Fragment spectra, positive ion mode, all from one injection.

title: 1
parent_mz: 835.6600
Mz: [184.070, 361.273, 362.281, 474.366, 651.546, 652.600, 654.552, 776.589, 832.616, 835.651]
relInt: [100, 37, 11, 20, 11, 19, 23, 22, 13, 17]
label: [null, null, null, null, null, null, null, "C44H84NNaO6P+ (C3H9N lost)", null, null]
Result: Ion formula C47H93N2NaO6P+; adduct and structure open. A better scan would help confirm this. Confidence 0.91. Elutes at 9.4 min.

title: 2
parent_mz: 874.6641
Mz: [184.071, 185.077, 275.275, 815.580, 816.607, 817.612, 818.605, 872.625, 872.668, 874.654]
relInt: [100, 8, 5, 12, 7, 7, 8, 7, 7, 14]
label: [null, null, null, null, null, "C49H86O7P+ (C3H7N lost)", "C48H85NO7P+ (C4H8 lost)", null, null, null]
Result: A weak lead: PC O-44:7, C52H92NO7P, [M+H]+. Confidence 0.58. Elutes at 9.4 min.

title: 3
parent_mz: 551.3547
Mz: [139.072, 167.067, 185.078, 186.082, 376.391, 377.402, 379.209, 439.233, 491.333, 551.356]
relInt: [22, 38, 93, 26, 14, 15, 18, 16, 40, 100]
label: ["C6H12NaO2+", "C7H12NaO3+", "C7H14NaO4+", null, null, null, "C19H32NaO6+", "C21H36NaO8+", "C27H48NaO6+ (C2H4O2 lost)", "precursor"]
Result: C29H52NaO8+; most likely C29H52O8 as [M+Na]+. No structure assigned. Confidence 0.81. Elutes at 9.4 min.

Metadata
Organism or sample type: Homo sapiens
Instrument: maXis
Study design: Longitudinal sputum samples from six adults with cystic fibrosis were collected over about a year through stable periods, exacerbations and antibiotic treatment. The study examines how the microbiome and metabolome change over time and across disease states.
Method: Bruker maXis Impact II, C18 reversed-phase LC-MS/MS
Clinical group: cystic fibrosis
Material: sputum
Extract: ethyl acetate and methanol
Dataset: Longitudinal CF Sputum Samples
Keywords: Cystic Fibrosis
